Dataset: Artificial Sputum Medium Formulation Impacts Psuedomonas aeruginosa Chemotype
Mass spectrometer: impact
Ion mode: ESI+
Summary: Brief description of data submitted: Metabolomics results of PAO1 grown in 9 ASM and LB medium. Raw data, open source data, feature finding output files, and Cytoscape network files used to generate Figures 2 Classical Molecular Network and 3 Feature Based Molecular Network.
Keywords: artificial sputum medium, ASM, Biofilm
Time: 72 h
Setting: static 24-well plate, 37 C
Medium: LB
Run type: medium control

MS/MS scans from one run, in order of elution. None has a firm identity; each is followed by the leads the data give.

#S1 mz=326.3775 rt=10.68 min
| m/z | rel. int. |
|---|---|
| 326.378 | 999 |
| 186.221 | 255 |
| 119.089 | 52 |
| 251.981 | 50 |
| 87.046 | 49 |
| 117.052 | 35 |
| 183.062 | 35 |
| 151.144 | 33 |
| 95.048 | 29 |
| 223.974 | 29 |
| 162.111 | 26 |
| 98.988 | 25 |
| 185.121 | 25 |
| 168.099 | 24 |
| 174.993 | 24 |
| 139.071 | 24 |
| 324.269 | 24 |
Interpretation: [M]+ of C22H48N; a weak lead is Didecyl-dimethylammonium, CCCCCCCCCC[N+](C)(C)CCCCCCCCCC or something close to it.

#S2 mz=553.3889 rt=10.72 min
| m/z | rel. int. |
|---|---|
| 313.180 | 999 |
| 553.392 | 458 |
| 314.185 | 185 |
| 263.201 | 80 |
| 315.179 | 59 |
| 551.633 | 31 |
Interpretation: Likely formula C30H58O5S ([M+Na]+, ion C30H58NaO5S+).
Possible structures for C30H58O5S [M+Na]+ (probability): Didodecyl 3,3'-sulphinylbispropionate, CCCCCCCCCCCCOC(=O)CC[S+]([O-])CCC(=O)OCCCCCCCCCCCC: 37%; other: 63%
Fragment ions: 263.201 C17H27O2+; 553.392 precursor

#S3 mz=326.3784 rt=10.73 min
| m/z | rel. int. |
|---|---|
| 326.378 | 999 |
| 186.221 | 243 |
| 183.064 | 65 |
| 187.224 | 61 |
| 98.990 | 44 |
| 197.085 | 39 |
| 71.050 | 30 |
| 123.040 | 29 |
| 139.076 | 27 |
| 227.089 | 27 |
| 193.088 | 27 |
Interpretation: Composition C22H48N+; not identified further. This scan alone may not settle the call.

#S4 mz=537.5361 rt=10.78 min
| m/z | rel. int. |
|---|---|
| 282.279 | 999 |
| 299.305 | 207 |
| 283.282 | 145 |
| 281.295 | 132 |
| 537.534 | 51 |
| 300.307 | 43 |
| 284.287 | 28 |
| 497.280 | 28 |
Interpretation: [M+H]+ of C34H68N2O2; a weak lead is N-[2-(hexadecanoylamino)ethyl]hexadecanamide, CCCCCCCCCCCCCCCC(=O)NCCNC(=O)CCCCCCCCCCCCCCC or something close to it. Class: Fatty Acyls.
Possible structures for C34H68N2O2 [M+H]+ (probability): N-[2-(hexadecanoylamino)ethyl]hexadecanamide, CCCCCCCCCCCCCCCC(=O)NCCNC(=O)CCCCCCCCCCCCCCC: 68%; other: 32%
Fragment ions: 281.295 C18H37N2+; 282.279 C18H36NO+; 299.305 C18H39N2O+; 537.534 precursor

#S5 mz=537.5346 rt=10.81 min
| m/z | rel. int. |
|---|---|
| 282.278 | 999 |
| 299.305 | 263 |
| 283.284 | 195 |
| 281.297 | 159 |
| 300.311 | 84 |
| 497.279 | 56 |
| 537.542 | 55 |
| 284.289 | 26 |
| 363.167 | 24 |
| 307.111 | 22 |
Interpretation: [M+H]+ of C34H68N2O2; a weak lead is N-[2-(hexadecanoylamino)ethyl]hexadecanamide, CCCCCCCCCCCCCCCC(=O)NCCNC(=O)CCCCCCCCCCCCCCC or something close to it. Class: Fatty Acyls.
Possible structures for C34H68N2O2 [M+H]+ (probability): N-[2-(hexadecanoylamino)ethyl]hexadecanamide, CCCCCCCCCCCCCCCC(=O)NCCNC(=O)CCCCCCCCCCCCCCC: 67%; other: 33%
Fragment ions: 281.297 C18H37N2+; 282.278 C18H36NO+; 299.305 C18H39N2O+

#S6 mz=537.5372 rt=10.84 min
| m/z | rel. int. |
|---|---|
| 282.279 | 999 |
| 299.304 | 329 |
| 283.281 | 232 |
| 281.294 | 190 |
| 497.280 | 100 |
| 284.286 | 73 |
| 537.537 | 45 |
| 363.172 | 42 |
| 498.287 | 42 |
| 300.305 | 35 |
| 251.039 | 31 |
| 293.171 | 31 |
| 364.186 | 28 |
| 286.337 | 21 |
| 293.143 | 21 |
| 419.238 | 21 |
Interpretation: Likely formula C34H68N2O2 ([M+H]+, ion C34H69N2O2+). This scan alone may not settle the call.
Possible structures for C34H68N2O2 [M+H]+ (probability): N-[2-(hexadecanoylamino)ethyl]hexadecanamide, CCCCCCCCCCCCCCCC(=O)NCCNC(=O)CCCCCCCCCCCCCCC: 41%; other: 59%
Fragment ions: 281.294 C18H37N2+; 282.279 C18H36NO+; 299.304 C18H39N2O+; 537.537 precursor

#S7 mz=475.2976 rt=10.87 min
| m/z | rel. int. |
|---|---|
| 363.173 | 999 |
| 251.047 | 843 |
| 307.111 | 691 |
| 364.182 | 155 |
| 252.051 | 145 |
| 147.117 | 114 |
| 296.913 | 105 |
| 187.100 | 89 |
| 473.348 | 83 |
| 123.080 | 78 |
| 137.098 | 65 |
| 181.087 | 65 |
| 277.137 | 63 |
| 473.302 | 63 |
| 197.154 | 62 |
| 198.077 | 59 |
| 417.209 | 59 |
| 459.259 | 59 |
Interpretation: Likely formula C28H43O4P ([M+H]+, ion C28H44O4P+). Class: Organic phosphoric acids and derivatives. This scan alone may not settle the call.
Possible structures for C28H43O4P [M+H]+ (probability): bis(2,4-ditert-butylphenyl) hydrogen phosphate, CC(C)(C)c1ccc(OP(=O)(O)Oc2ccc(C(C)(C)C)cc2C(C)(C)C)c(C(C)(C)C)c1: 47%; other: 53%
Fragment ions: 123.080 C8H11O+; 147.117 C11H15+; 363.173 C20H28O4P+

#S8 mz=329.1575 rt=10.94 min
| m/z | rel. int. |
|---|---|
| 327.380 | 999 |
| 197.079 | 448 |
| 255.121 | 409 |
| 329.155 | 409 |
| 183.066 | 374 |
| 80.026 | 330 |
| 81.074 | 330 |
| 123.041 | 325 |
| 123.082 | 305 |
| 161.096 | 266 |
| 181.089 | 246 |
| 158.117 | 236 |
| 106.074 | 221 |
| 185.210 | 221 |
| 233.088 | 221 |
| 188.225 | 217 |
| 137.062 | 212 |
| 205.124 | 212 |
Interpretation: Not annotated.

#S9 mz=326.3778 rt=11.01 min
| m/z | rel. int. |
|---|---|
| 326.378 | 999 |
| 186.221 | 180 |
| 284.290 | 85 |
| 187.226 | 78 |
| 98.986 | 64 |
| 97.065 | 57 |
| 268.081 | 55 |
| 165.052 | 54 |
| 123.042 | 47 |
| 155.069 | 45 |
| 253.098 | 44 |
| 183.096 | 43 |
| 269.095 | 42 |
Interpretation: [M]+ of C22H48N; a weak lead is Didecyl-dimethylammonium, CCCCCCCCCC[N+](C)(C)CCCCCCCCCC or something close to it.

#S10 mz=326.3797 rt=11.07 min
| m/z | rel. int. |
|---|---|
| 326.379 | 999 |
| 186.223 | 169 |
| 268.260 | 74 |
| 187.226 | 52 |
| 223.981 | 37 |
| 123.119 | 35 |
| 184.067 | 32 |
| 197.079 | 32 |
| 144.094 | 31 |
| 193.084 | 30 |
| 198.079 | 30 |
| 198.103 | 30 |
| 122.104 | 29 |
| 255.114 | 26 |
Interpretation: Composition C22H48N+; not identified further. This scan alone may not settle the call.

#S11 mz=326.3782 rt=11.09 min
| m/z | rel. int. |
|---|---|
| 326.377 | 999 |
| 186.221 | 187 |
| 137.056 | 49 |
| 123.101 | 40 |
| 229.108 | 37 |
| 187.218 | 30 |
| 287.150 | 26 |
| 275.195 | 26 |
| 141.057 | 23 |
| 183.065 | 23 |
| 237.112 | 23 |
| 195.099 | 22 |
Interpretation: [M]+ of C22H48N; a weak lead is Didecyl-dimethylammonium, CCCCCCCCCC[N+](C)(C)CCCCCCCCCC or something close to it.

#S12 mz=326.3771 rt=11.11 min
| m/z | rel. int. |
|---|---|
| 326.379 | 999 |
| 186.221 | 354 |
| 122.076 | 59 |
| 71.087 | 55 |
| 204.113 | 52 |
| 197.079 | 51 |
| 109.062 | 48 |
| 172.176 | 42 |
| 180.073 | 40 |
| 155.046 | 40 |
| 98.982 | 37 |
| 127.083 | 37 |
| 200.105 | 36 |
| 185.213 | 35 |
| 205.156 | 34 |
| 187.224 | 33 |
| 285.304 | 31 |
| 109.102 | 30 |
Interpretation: [M]+ of C22H48N; a weak lead is Didecyl-dimethylammonium, CCCCCCCCCC[N+](C)(C)CCCCCCCCCC or something close to it.

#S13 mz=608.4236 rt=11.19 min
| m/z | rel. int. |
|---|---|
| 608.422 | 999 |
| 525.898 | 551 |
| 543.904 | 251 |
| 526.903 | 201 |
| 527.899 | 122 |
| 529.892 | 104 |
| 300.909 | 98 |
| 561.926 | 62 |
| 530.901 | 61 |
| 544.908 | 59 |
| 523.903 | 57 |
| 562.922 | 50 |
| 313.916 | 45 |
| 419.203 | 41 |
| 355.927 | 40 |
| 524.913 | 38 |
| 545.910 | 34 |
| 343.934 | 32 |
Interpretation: Ion formula probably C36H60NNaO3P+. This ion alone may not settle the call. Some main peaks are unassigned, so the spectrum may be mixed.

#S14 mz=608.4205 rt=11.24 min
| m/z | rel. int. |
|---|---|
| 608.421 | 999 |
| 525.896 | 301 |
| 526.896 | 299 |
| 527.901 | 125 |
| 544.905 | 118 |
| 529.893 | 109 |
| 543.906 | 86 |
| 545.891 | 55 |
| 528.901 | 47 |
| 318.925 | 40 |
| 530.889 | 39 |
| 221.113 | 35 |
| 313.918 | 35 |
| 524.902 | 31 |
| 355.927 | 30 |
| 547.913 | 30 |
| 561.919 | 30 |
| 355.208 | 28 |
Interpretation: Ion formula probably C36H60NNaO3P+. This ion alone may not settle the call.

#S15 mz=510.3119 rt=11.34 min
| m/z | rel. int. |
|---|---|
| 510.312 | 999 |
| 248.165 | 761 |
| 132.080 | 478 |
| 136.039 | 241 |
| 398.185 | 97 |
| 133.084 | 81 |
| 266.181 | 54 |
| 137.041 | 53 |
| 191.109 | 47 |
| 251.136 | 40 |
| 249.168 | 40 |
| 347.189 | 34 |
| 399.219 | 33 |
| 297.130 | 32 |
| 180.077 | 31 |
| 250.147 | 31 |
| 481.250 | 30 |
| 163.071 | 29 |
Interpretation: Likely Cyasorb, CCCCCCCCOc1ccc(-c2nc(-c3ccc(C)cc3C)nc(-c3ccc(C)cc3C)n2)c(O)c1 (C33H39N3O2, [M+H]+). Class: Phenol ethers.
Possible structures for C33H39N3O2 [M+H]+ (probability): Cyasorb, CCCCCCCCOc1ccc(-c2nc(-c3ccc(C)cc3C)nc(-c3ccc(C)cc3C)n2)c(O)c1: 80%; CCCCC(CC)COc1ccc(-c2nc(-c3ccc(C)cc3C)nc(-c3ccc(C)cc3C)n2)c(O)c1: 3%; other: 17%
Fragment ions: 132.080 C9H10N+; 136.039 C7H6NO2+; 180.077 C8H10N3O2+; 248.165 C15H22NO2+; 398.185 C25H24N3O2+; 510.312 precursor
